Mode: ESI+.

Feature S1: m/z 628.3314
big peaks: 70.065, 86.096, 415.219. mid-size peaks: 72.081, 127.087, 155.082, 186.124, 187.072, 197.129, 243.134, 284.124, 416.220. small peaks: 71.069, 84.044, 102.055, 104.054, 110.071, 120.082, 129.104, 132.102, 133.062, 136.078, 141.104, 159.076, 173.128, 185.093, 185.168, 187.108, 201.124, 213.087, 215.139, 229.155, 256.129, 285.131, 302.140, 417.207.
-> C27H46N7O10+; most likely C27H45N7O10 as [M+H]+. No structure assigned. Estimated probability 0.89. Retention time: 130 s.
Annotated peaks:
  70.065 C4H8N+
  72.081 C4H10N+
  84.044 C4H6NO+
  86.096 C5H12N+
  102.055 C4H8NO2+
  110.071 C5H8N3+
  127.087 C6H11N2O+
  132.102 C6H14NO2+
  155.082 C7H11N2O2+
  159.076 C6H11N2O3+
  173.128 C8H17N2O2+
  185.093 C8H13N2O3+
  186.124 C8H16N3O2+
  187.108 C8H15N2O3+
  197.129 C10H17N2O2+
  201.124 C9H17N2O3+
  215.139 C10H19N2O3+
  229.155 C11H21N2O3+
  243.134 C11H19N2O4+
  284.124 C12H18N3O5+
  415.219 C18H31N4O7+

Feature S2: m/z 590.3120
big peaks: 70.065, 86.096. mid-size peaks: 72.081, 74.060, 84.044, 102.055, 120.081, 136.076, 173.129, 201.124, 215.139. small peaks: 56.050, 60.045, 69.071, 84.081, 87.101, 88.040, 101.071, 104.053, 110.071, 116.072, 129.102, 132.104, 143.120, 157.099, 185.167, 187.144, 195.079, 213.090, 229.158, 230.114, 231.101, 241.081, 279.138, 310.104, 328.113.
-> Low-mass fragments fit 120.081 C8H10N+, 102.055 C4H8NO2+, 101.071 C4H9N2O+, 86.096 C5H12N+, 84.081 C5H10N+, 84.044 C4H6NO+, 74.060 C3H8NO+, 72.081 C4H10N+, 70.065 C4H8N+, 69.071 C5H9+, 60.045 C2H6NO+. Possible markers: 86.096 (leucine or isoleucine immonium), 84.044 (glutamate or glutamine fragment), 70.065 (proline immonium). Retention time: 141 s.

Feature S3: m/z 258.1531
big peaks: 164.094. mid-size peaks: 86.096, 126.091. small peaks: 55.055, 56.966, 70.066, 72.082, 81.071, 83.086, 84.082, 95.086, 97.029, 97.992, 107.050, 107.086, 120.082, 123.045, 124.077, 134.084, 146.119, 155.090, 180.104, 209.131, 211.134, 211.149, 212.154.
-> Low-mass fragments fit 86.096 C5H12N+, 84.082 C5H10N+, 70.066 C4H8N+. Retention time: 164 s.

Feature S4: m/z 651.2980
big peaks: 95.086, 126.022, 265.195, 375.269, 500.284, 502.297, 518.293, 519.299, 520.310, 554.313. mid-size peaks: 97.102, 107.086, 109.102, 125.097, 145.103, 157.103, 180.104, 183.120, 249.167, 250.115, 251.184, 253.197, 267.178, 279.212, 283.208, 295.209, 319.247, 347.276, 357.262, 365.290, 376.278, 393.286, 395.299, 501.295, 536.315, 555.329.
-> Low-mass fragments fit 109.102 C8H13+, 107.086 C8H11+, 97.102 C7H13+, 95.086 C7H11+. Retention time: 284 s.

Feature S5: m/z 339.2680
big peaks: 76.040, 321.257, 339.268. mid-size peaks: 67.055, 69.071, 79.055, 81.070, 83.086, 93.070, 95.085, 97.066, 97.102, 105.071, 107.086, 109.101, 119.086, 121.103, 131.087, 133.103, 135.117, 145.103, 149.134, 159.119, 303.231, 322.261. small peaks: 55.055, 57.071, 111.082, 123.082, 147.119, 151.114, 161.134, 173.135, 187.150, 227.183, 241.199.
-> Best ion formula, uncertain: C24H35O+. Estimated probability 0.53. Retention time: 311 s.
Annotated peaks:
  55.055 C4H7+
  57.071 C4H9+
  67.055 C5H7+
  69.071 C5H9+
  79.055 C6H7+
  81.070 C6H9+
  83.086 C6H11+
  93.070 C7H9+
  95.085 C7H11+
  97.066 C6H9O+
  97.102 C7H13+
  107.086 C8H11+
  109.101 C8H13+
  119.086 C9H11+
  135.117 C10H15+
  187.150 C14H19+
  321.257 C24H33+ loss of H2O
  339.268 C24H35O+ (precursor)

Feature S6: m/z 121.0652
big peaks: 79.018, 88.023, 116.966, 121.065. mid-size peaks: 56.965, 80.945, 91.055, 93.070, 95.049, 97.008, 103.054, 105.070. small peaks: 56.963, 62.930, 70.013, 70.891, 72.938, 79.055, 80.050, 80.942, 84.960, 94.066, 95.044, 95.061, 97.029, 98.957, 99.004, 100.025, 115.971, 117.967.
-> Ion formula C8H9O+; adduct and structure open. Much of the strong signal is not assigned to this ion. Retention time: 539 s.

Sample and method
Source: Mus musculus
Acquired on: Q-Exactive
Preparation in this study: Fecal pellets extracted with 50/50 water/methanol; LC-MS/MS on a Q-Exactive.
Material: feces
Setting: In chamber
Extract: 50/50 water/methanol
Medium: high-fat diet
Treatment: intermittent hypoxia (IHH)
Cage: 1
Latitude and longitude as deposited: 32.84 N, 117.26 W
Dose: 8 weeks
Time: collection 2
Genotype: LDLR knockout
Title: Mouse Fecal Metabolites
Tags: Mouse, Fecal, Feces
Repository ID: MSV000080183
